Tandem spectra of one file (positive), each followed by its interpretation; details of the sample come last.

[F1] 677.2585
	[55.0555, 51.1]
	[83.0492, 100.0] (C5H7O+)
	[97.0746, 32.4]
	[105.0682, 36.5] (C8H9+)
	[111.0902, 64.6]
	[157.1079, 29.1]
	[207.0625, 34.8] (C11H11O4+)
	[223.0730, 31.4] (C15H11O2+)
	[225.0905, 45.9]
	[237.0895, 32.4] (C16H13O2+)
	[255.1064, 28.9] (C9H19O8+)
	[297.1114, 40.5] (C18H17O4+)
	[317.1213, 31.2] (C14H21O8+)
	[319.1418, 36.7]
	[323.2115, 29.0]
	[329.1009, 38.5] (C18H17O6+)
	[336.1491, 34.6] (C25H20O+•)
	[347.1400, 59.4] (C26H19O+)
	[361.1472, 36.4] (C16H25O9+)
	[367.1839, 31.5]
	[369.1690, 37.4] (C22H25O5+)
	[373.1498, 30.1] (C17H25O9+)
	[375.1239, 41.2] (C16H23O10+)
	[380.1711, 31.5]
	[385.1501, 33.2] (C18H25O9+)
	[389.1490, 70.8] (C28H21O2+)
	[399.1333, 29.3]
	[405.1416, 38.2]
	[407.1679, 82.9] (C21H27O8+)
	[408.1752, 30.1] (C21H28O8+•)
	[409.1704, 40.4] (C17H29O11+)
	[417.1303, 43.5] (C25H21O6+)
	[425.1644, 28.8] (C17H29O12+)
	[435.1604, 52.9]
	[436.1566, 32.8] (C18H28O12+•)
	[453.1690, 41.7] (C29H25O5+)
What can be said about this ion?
Likely formula C37H40O12 ([M+H]+, ion C37H41O12+). This scan alone may not settle the call. Retention time: 20.3 min.

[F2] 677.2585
	[83.0484, 33.3] (C5H7O+)
	[97.0737, 21.2]
	[111.0914, 45.6]
	[163.0675, 13.1]
	[189.0836, 12.7]
	[223.0822, 13.4]
	[225.0940, 12.7]
	[241.0828, 21.7]
	[317.1320, 26.8] (C25H17+)
	[340.1324, 14.8]
	[365.1418, 14.9] (C15H25O10+)
	[375.1260, 16.6] (C16H23O10+)
	[379.1810, 18.8]
	[381.1748, 23.1] (C16H29O10+)
	[381.2256, 13.4] (C21H33O6+)
	[389.1418, 17.0] (C17H25O10+)
	[391.1794, 16.6]
	[393.1583, 14.4]
	[394.1465, 16.1] (C16H26O11+•)
	[397.1586, 17.0]
	[407.1557, 44.0] (C17H27O11+)
	[409.1710, 23.7] (C17H29O11+)
	[417.1469, 14.6]
	[425.1644, 55.9] (C17H29O12+)
	[426.1736, 28.1]
	[435.1547, 45.9] (C29H23O4+)
	[443.0785, 14.0]
	[443.1796, 24.3] (C28H27O5+)
	[453.1635, 100.0]
	[454.1663, 29.0]
	[463.1460, 18.9]
	[481.1574, 33.7]
	[482.1707, 24.6] (C30H26O6+•)
	[499.1735, 32.7] (C30H27O7+)
	[500.1717, 17.1]
	[623.2647, 15.2]
Annotation?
Likely formula C37H40O12 ([M+H]+, ion C37H41O12+). This scan alone may not settle the call. Retention time: 20.2 min.

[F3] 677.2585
	[55.0570, 24.6]
	[56.0597, 23.5]
	[71.0861, 24.4] (C5H11+)
	[83.0493, 100.0] (C5H7O+)
	[93.0724, 24.0]
	[97.0754, 34.4]
	[105.0689, 38.8] (C8H9+)
	[111.0932, 29.4]
	[121.0615, 25.2]
	[121.0976, 27.7]
	[155.0782, 19.9]
	[157.1004, 32.1] (C12H13+)
	[175.1026, 20.1]
	[183.0844, 24.2] (C6H15O6+)
	[205.0714, 22.4]
	[219.1106, 21.3]
	[237.0909, 20.2] (C16H13O2+)
	[249.0934, 21.5]
	[305.1237, 37.3] (C13H21O8+)
	[318.1211, 20.2] (C21H18O3+•)
	[321.1477, 23.7] (C21H21O3+)
	[335.1511, 22.2]
	[337.1673, 21.6]
	[338.1707, 25.7] (C18H26O6+•)
	[353.1530, 21.0] (C25H21O2+)
	[353.2098, 19.3] (C23H29O3+)
	[355.1660, 20.4] (C25H23O2+)
	[361.1538, 22.5]
	[364.1412, 22.6] (C26H20O2+•)
	[365.1448, 27.1] (C15H25O10+)
	[374.1278, 24.2] (C27H18O2+•)
	[379.1348, 24.4] (C19H23O8+)
	[381.1296, 24.4] (C22H21O6+)
	[389.1445, 24.1] (C17H25O10+)
	[425.1722, 35.9] (C28H25O4+)
	[435.1352, 22.1]
Annotation?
Likely formula C37H40O12 ([M+H]+, ion C37H41O12+). This scan alone may not settle the call. Retention time: 20.3 min.

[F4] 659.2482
	[55.0545, 26.0] (C4H7+)
	[59.0625, 24.9]
	[83.0476, 91.0] (C5H7O+)
	[97.0778, 21.6]
	[111.0883, 100.0]
	[137.0902, 21.0]
	[172.0812, 20.8]
	[185.0845, 23.2]
	[193.0897, 21.2]
	[225.0929, 26.8]
	[229.1382, 33.1]
	[237.1019, 20.6]
	[267.1578, 24.7] (C15H23O4+)
	[285.1615, 21.6] (C22H21+)
	[317.1333, 21.2] (C25H17+)
	[319.0969, 22.4] (C20H15O4+)
	[319.1422, 20.4]
	[335.1543, 24.8]
	[341.1332, 22.5] (C27H17+)
	[345.1623, 23.6] (C27H21+)
	[351.1362, 21.1] (C25H19O2+)
	[351.1917, 25.9] (C23H27O3+)
	[364.1672, 23.9] (C23H24O4+•)
	[365.1526, 30.9] (C26H21O2+)
	[365.2007, 38.5]
	[379.1674, 33.8] (C27H23O2+)
	[389.1528, 27.4] (C28H21O2+)
	[391.1526, 29.7] (C24H23O5+)
	[405.1402, 22.3] (C17H25O11+)
	[407.1557, 41.4] (C17H27O11+)
	[417.1498, 25.3]
	[425.1670, 42.3]
	[435.1511, 43.0]
	[453.1107, 57.4]
	[453.1696, 53.6] (C29H25O5+)
	[454.1712, 29.3]
What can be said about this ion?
Best ion formula, uncertain: C37H39O11+. Another ion of the same compound would help confirm this. Retention time: 20.2 min.

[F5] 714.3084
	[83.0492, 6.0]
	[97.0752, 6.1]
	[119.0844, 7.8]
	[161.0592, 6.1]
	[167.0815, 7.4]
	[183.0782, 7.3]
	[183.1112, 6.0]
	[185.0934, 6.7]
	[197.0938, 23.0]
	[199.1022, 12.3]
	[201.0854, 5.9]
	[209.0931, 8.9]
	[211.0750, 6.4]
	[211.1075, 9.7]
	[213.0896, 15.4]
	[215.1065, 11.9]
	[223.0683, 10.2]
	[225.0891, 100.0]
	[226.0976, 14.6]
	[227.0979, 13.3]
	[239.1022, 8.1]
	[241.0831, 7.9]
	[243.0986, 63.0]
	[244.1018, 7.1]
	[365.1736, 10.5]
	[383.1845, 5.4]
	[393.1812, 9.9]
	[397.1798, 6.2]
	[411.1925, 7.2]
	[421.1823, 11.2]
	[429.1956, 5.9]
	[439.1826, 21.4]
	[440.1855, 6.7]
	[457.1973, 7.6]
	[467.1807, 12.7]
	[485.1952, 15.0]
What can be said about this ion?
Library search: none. No confident formula. By mass alone: 97.0752 C5H9N2+. Retention time: 20.2 min.

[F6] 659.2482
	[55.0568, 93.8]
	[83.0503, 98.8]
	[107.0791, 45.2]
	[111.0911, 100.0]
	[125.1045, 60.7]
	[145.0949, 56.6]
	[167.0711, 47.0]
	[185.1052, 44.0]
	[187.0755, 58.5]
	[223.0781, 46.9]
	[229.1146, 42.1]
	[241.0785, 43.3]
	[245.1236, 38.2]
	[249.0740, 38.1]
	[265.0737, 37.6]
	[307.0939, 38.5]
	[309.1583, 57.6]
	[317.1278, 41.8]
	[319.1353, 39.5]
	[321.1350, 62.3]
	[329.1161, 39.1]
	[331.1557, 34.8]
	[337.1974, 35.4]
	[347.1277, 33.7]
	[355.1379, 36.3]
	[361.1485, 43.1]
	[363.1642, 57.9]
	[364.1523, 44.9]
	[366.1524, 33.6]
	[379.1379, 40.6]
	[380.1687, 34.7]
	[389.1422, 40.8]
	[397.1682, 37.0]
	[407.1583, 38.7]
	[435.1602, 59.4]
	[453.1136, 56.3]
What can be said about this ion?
Best ion formula, uncertain: C37H39O11+. Another ion of the same compound would help confirm this. Retention time: 20.2 min.

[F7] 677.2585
	[55.0562, 25.5]
	[83.0497, 86.3] (C5H7O+)
	[107.0468, 22.2]
	[111.0897, 30.3]
	[155.0789, 24.4]
	[157.0956, 32.0]
	[223.0752, 35.9] (C15H11O2+)
	[225.0926, 24.2]
	[239.0672, 26.0] (C15H11O3+)
	[335.1717, 25.5]
	[337.1353, 30.3]
	[347.1361, 23.2]
	[349.1519, 24.6]
	[351.1732, 22.9] (C26H23O+)
	[361.1525, 23.9]
	[362.1580, 30.4] (C16H26O9+•)
	[363.1681, 31.4]
	[364.1609, 24.2]
	[365.1541, 35.5] (C26H21O2+)
	[379.1630, 60.4]
	[381.1615, 32.5]
	[389.1437, 23.6] (C17H25O10+)
	[391.1589, 34.1] (C17H27O10+)
	[393.1443, 39.2] (C27H21O3+)
	[397.1770, 36.1] (C27H25O3+)
	[407.1612, 69.3] (C28H23O3+)
	[408.1696, 27.0] (C28H24O3+•)
	[409.1743, 23.7]
	[411.1559, 24.9] (C27H23O4+)
	[425.1712, 72.1] (C28H25O4+)
	[426.1773, 22.9]
	[435.1620, 59.7] (C22H27O9+)
	[436.1616, 26.1] (C29H24O4+•)
	[453.1670, 100.0] (C29H25O5+)
	[481.1562, 29.9]
	[677.2669, 29.2]
Annotation?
Likely formula C37H40O12 ([M+H]+, ion C37H41O12+). This scan alone may not settle the call. Retention time: 20.2 min.

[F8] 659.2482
	[83.0486, 95.9] (C5H7O+)
	[107.0468, 23.5]
	[111.0903, 41.7]
	[133.0595, 20.1]
	[151.0650, 14.9]
	[205.1588, 15.3] (C14H21O+)
	[229.1412, 18.6] (C12H21O4+)
	[261.1220, 16.0]
	[267.1525, 15.0]
	[287.0834, 15.8]
	[317.1369, 17.1] (C18H21O5+)
	[355.1797, 17.0]
	[362.1647, 16.7] (C27H22O+•)
	[363.1646, 25.7] (C16H27O9+)
	[363.2108, 16.4] (C28H27+)
	[365.1496, 17.6] (C26H21O2+)
	[367.0717, 18.2]
	[369.1844, 19.1] (C26H25O2+)
	[375.1234, 14.9] (C23H19O5+)
	[379.1604, 19.9] (C16H27O10+)
	[383.1616, 14.9] (C26H23O3+)
	[389.1449, 26.3] (C17H25O10+)
	[391.1740, 21.4] (C21H27O7+)
	[393.1305, 16.4] (C23H21O6+)
	[397.1688, 25.9]
	[407.1595, 35.1] (C28H23O3+)
	[408.1588, 15.4] (C17H28O11+•)
	[417.1665, 15.9] (C26H25O5+)
	[425.1705, 77.4] (C28H25O4+)
	[435.1618, 41.6] (C22H27O9+)
	[439.1505, 23.5] (C28H23O5+)
	[453.1689, 100.0] (C29H25O5+)
	[471.1614, 23.3] (C25H27O9+)
	[481.1622, 25.3] (C30H25O6+)
	[499.1759, 32.9] (C30H27O7+)
	[500.1610, 19.5]
Annotation?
Best ion formula, uncertain: C37H39O11+. Another ion of the same compound would help confirm this. Retention time: 20.2 min.

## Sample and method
Species: Sarcandra hainanensis
Mass spectrometer: 6520B Q-TOF LC/MS
Preparation in this study: Plant extract analysed by UPLC-MS/MS on an Agilent 6520B Q-TOF in positive mode, with separate acquisitions for precursor ranges 200-400, 400-600 and 600-1000.
Material: plant extract
Title: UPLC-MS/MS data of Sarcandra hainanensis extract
